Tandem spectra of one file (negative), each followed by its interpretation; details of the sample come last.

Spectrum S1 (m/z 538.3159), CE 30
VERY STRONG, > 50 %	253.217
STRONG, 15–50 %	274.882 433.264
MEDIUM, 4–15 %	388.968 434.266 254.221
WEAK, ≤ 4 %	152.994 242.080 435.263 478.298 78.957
Ranked ion formulas (unconfirmed): C25H49NO9P- 0.25. Retention 828 s.

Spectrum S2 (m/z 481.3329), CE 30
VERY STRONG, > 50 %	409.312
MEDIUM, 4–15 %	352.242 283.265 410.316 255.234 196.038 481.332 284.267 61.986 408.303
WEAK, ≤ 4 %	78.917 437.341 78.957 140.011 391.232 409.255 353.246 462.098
Not annotated. Retention 823 s.

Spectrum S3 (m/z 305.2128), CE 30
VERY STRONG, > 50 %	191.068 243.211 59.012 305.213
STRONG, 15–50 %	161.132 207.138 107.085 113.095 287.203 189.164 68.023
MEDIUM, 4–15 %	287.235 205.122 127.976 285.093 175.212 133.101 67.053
Losses from the precursor: H2O to 287.203. Ranked ion formulas (unconfirmed): C19H29O3- 0.84. If right, neutral C19H30O3, [M-H]-. Under C19H29O3-: fragment formulas: 243.211 C18H27-, 207.138 C13H19O2-, 205.122 C13H17O2-, 191.068 C11H11O3-, 189.164 C14H21-, 161.132 C12H17-, 133.101 C10H13-, 113.095 C7H13O-, 107.085 C8H11-, 67.053 C5H7-, 59.012 C2H3O2-. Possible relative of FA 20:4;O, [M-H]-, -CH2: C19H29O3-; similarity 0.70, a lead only. Retention 819 s.

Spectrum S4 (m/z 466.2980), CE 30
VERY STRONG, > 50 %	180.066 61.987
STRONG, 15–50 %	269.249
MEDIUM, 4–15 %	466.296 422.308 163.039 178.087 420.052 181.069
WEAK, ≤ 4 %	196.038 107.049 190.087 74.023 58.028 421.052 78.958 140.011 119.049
Losses from the precursor: CO2 to 422.308. Ranked ion formulas (unconfirmed): C26H44NO4S- 0.61. Under C26H44NO4S-: peaks explained: 422.308 C25H44NO2S-, 269.249 C17H33O2-, 180.066 C9H10NO3-, 178.087 C10H12NO2-, 163.039 C9H7O3-. Retention 810 s.

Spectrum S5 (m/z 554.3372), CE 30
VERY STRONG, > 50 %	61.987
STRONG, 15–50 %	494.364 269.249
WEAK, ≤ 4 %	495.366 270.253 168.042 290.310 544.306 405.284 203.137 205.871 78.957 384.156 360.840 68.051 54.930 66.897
Ranked ion formulas (unconfirmed): C33H49NO4P- 0.18. Retention 826 s.

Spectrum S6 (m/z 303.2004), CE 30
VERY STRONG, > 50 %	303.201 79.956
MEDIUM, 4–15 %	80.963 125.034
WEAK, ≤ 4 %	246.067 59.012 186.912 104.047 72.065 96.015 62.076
Ranked ion formulas (unconfirmed): C16H31O3S- 0.38. Retention 813 s.

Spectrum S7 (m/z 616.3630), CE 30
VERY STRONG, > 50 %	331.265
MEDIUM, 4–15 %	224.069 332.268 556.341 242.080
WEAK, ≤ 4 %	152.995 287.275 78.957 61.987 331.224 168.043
A weak lead: LPC 22:4, C30H54NO7P, [M+HCOO]-. Retention 810 s.
Peak assignments: 331.265: C22H35O2-

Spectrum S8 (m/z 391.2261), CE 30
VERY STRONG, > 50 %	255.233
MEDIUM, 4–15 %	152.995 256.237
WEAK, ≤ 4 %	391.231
C19H36O6P-; most likely C19H37O6P as [M-H]-. No structure assigned. Retention 832 s.
Ranked candidates for C19H37O6P [M-H]-: CPA(16:0/0:0), CCCCCCCCCCCCCCCC(=O)OCC1COP(=O)(O)O1 0.48; something else 0.52
Peak assignments: 152.995: C3H6O5P-; 255.233: C16H31O2-

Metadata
Source: Mus musculus
MS platform: Thermo Q Exactive Orbitrap
Treatment: unilateral ischemia-reperfusion (UIR)
Time: day 21 after surgery
Method: negative mode
Strain: C57BL/6
Material: kidney
Project: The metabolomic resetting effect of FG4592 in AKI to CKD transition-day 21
